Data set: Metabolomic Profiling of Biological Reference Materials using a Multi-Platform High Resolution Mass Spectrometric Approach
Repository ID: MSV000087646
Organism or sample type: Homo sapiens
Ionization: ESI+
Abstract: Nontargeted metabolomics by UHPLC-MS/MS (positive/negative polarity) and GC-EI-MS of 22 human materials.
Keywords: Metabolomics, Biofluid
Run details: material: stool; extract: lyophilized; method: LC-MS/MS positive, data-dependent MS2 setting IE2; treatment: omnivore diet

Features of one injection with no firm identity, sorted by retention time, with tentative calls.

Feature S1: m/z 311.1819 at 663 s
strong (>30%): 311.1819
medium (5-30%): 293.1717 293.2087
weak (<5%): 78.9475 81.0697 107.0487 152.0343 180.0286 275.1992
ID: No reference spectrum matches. No confident formula. Mass differences fit H2O to 293.1717. Low-mass fragments fit 107.0487 C7H7O+, 81.0697 C6H9+.

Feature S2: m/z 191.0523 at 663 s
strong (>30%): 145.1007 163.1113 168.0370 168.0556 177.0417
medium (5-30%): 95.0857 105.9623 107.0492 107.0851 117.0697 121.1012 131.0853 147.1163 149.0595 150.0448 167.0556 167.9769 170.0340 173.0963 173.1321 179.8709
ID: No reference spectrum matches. No confident formula. Low-mass fragments fit 167.0556 C6H7N4O2+, 131.0853 C10H11+, 117.0697 C9H9+, 107.0492 C7H7O+.

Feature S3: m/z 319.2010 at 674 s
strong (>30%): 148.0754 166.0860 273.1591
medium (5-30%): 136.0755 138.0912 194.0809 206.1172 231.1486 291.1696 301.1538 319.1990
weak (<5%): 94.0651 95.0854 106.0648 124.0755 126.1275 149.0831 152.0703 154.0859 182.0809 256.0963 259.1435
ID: Likely formula C18H26N2O3 ([M+H]+, ion C18H27N2O3+). Likely class: Carboxylic acids and derivatives. A better scan would help confirm this. (p = 0.83).
Annotated peaks: 136.0755 C8H10NO+ loss of C10H17NO2; 138.0912 C8H12NO+ loss of C10H15NO2; 148.0754 C9H10NO+ loss of C9H17NO2; 166.0860 C9H12NO2+ loss of C9H15NO; 194.0809 C10H12NO3+ loss of C8H15N; 206.1172 C12H16NO2+ loss of C6H11NO; 231.1486 C14H19N2O+ loss of C4H8O2; 273.1591 C16H21N2O2+ loss of C2H6O; 291.1696 C16H23N2O3+ loss of C2H4; 319.1990 C18H27N2O3+ precursor

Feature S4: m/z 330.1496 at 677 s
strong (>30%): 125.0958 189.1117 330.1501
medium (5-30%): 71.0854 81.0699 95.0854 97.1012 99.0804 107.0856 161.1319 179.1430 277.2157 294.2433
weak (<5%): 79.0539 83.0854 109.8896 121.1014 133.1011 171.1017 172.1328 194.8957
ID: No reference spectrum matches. No confident formula. Low-mass fragments fit 172.1328 C9H18NO2+, 171.1017 C9H15O3+, 161.1319 C12H17+, 133.1011 C10H13+, 125.0958 C8H13O+, 121.1014 C9H13+, 107.0856 C8H11+, 99.0804 C6H11O+, 97.1012 C7H13+, 95.0854 C7H11+, 83.0854 C6H11+, 81.0699 C6H9+, 79.0539 C6H7+, 71.0854 C5H11+.

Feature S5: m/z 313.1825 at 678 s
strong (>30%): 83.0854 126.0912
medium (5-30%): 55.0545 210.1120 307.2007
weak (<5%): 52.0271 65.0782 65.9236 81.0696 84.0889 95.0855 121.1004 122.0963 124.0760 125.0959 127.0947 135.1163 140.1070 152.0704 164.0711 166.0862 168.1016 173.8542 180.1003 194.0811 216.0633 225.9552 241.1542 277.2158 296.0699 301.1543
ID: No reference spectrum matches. No confident formula. Low-mass fragments fit 126.0912 C7H12NO+, 83.0854 C6H11+, 55.0545 C4H7+.

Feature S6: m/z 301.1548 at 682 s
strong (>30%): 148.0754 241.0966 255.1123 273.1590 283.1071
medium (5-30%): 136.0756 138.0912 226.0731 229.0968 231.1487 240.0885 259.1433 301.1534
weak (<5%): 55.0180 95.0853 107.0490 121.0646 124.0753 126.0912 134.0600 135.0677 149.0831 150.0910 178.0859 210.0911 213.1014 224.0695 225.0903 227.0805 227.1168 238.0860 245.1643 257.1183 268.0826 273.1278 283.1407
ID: Tentative composition C17H21N2O3+. (p = 0.66).
Annotated peaks: 136.0756 C8H10NO+ loss of C9H11NO2; 138.0912 C8H12NO+ loss of C9H9NO2; 148.0754 C9H10NO+ loss of C8H11NO2; 226.0731 C13H10N2O2+•; 229.0968 C13H13N2O2+ loss of C4H8O; 231.1487 C14H19N2O+ loss of C3H2O2; 241.0966 C14H13N2O2+ loss of C3H8O; 255.1123 C15H15N2O2+ loss of C2H6O; 259.1433 C15H19N2O2+ loss of C2H2O; 273.1590 C16H21N2O2+ loss of CO; 301.1534 C17H21N2O3+ precursor

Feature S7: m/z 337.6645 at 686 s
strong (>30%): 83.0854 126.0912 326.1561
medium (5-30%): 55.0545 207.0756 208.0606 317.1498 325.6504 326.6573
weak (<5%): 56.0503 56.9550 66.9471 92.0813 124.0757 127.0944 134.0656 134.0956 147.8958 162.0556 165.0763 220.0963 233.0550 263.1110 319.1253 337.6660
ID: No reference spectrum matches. No confident formula. Low-mass fragments fit 126.0912 C7H12NO+, 83.0854 C6H11+, 55.0545 C4H7+.

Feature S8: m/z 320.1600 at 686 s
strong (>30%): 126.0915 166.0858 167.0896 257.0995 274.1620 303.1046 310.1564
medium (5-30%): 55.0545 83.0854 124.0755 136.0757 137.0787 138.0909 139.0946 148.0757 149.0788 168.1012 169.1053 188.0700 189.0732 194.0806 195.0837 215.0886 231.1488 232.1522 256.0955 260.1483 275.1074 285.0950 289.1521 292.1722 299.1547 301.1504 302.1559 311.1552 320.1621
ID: Tentative composition C16H22N3O4+. The call may need more than this one scan. Some main peaks are unassigned, so the spectrum may be mixed.

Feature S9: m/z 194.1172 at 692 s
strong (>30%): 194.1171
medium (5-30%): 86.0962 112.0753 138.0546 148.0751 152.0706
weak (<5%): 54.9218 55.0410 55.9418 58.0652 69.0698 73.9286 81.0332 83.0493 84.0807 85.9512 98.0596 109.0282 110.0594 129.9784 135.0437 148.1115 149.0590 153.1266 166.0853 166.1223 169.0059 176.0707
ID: Tentative composition C11H16NO2+. (p = 0.85).
Annotated peaks: 58.0652 C3H8N+ loss of C8H8O2; 69.0698 C5H9+ loss of C6H7NO2; 81.0332 C5H5O+ loss of C6H11NO; 83.0493 C5H7O+ loss of C6H9NO; 84.0807 C5H10N+ loss of C6H6O2; 86.0962 C5H12N+ loss of C6H4O2; 98.0596 C5H8NO+ loss of C6H8O; 109.0282 C6H5O2+ loss of C5H11N; 110.0594 C6H8NO+ loss of C5H8O; 112.0753 C6H10NO+ loss of C5H6O; 135.0437 C8H7O2+ loss of C3H9N; 138.0546 C7H8NO2+ loss of C4H8; 148.0751 C9H10NO+ loss of C2H6O; 148.1115 C10H14N+ loss of CH2O2; 149.0590 C9H9O2+ loss of C2H7N; 152.0706 C8H10NO2+ loss of C3H6; 166.0853 C9H12NO2+ loss of C2H4; 166.1223 C10H16NO+ loss of CO; 194.1171 C11H16NO2+ precursor
Ranked candidates: 0.12 O=C(O)CC=CCC(=O)N1CCCCC1 as [M+H-H2O]+ (in silico); 0.03 2-(furan-2-yl)-1-piperidin-1-ylethanone, O=C(Cc1ccco1)N1CCCCC1 as [M+H]+; 0.85 other

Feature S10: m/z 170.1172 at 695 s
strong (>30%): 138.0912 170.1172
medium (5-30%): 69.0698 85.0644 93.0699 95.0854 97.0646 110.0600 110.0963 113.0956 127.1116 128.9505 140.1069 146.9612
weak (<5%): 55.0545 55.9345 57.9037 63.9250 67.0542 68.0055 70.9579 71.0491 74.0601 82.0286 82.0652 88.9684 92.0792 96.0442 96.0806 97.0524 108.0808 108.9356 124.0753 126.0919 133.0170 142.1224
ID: Likely formula C9H15NO2 ([M+H]+, ion C9H16NO2+). (p = 0.73).
Annotated peaks: 69.0698 C5H9+ loss of C4H7NO2; 85.0644 C5H9O+ loss of C4H7NO; 93.0699 C7H9+ loss of C2H7NO2; 95.0854 C7H11+ loss of C2H5NO2; 96.0442 C5H6NO+ loss of C4H10O; 97.0646 C6H9O+ loss of C3H7NO; 110.0600 C6H8NO+ loss of C3H8O; 110.0963 C7H12N+ loss of C2H4O2; 113.0956 C7H13O+ loss of C2H3NO; 127.1116 C8H15O+ loss of HNCO; 138.0912 C8H12NO+ loss of CH4O; 140.1069 C8H14NO+ loss of CH2O; 170.1172 C9H16NO2+ precursor

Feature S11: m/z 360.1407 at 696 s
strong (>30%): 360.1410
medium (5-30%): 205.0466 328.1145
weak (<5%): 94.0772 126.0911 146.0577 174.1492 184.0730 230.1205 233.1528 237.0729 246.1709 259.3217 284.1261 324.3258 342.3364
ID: Tentative composition C17H23NNaO6+. (p = 0.79).
Annotated peaks: 126.0911 C7H12NO+; 146.0577 C7H9NNaO+; 174.1492 C9H20NO2+ loss of C8H3NaO4; 184.0730 C10H11NNaO+ loss of C7H12O5; 205.0466 C9H10NaO4+ loss of C8H13NO2; 233.1528 C15H21O2+ loss of C2H2NNaO4; 237.0729 C10H14NaO5+ loss of C7H9NO; 284.1261 C15H19NNaO3+ loss of C2H4O3; 328.1145 C16H19NNaO5+ loss of CH4O; 360.1410 C17H23NNaO6+ precursor

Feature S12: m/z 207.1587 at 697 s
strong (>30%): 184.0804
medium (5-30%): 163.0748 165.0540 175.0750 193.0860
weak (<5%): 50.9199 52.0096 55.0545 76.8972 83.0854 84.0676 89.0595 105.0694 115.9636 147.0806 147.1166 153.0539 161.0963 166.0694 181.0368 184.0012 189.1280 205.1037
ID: Tentative composition C10H23O4+. The call may need more than this one scan. Some main peaks are unassigned, so the spectrum may be mixed.

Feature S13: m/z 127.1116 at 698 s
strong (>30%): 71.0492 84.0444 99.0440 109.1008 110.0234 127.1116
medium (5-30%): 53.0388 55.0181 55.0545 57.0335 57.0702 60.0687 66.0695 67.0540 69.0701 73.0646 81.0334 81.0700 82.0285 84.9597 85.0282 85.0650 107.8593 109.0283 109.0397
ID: Likely formula C8H14O ([M+H]+, ion C8H15O+).

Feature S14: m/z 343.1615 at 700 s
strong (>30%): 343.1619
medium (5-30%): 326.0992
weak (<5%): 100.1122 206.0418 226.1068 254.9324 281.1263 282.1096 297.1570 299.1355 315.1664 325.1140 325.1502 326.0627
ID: Ion formula C17H24N2NaO4+; adduct and structure open. This ion alone may not settle the call. (p = 0.95).
Annotated peaks: 100.1122 C6H14N+; 206.0418 C8H9NNaO4+ loss of C9H15N; 226.1068 C11H16NO4+ loss of C6H8NNa; 281.1263 C15H18N2NaO2+ loss of C2H6O2; 282.1096 C15H17NNaO3+ loss of C2H7NO; 297.1570 C16H22N2NaO2+ loss of CH2O2; 299.1355 C15H20N2NaO3+ loss of C2H4O; 315.1664 C16H24N2NaO3+ loss of CO; 343.1619 C17H24N2NaO4+ precursor

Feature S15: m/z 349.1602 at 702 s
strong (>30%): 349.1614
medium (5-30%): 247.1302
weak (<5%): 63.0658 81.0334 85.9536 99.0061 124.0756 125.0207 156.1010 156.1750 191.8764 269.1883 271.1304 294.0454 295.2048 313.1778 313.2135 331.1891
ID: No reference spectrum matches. No confident formula. Low-mass fragments fit 124.0756 C7H10NO+, 81.0334 C5H5O+.

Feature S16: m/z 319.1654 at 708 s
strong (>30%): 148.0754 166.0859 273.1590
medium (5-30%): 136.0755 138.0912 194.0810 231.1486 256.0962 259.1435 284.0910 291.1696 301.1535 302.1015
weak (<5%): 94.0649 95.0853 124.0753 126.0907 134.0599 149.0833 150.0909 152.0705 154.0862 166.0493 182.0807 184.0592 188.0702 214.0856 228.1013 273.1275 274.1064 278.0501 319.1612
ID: Likely formula C17H22N2O4 ([M+H]+, ion C17H23N2O4+). (p = 0.90).
Annotated peaks: 136.0755 C8H10NO+ loss of C9H13NO3; 138.0912 C8H12NO+ loss of C9H11NO3; 148.0754 C9H10NO+ loss of C8H13NO3; 166.0859 C9H12NO2+ loss of C8H11NO2; 188.0702 C11H10NO2+ loss of C6H13NO2; 194.0810 C10H12NO3+ loss of C7H11NO; 231.1486 C14H19N2O+ loss of C3H4O3; 256.0962 C15H14NO3+ loss of C2H9NO; 259.1435 C15H19N2O2+ loss of C2H4O2; 273.1590 C16H21N2O2+ loss of CH2O2; 291.1696 C16H23N2O3+ loss of CO; 301.1535 C17H21N2O3+ loss of H2O; 319.1612 C17H23N2O4+ precursor
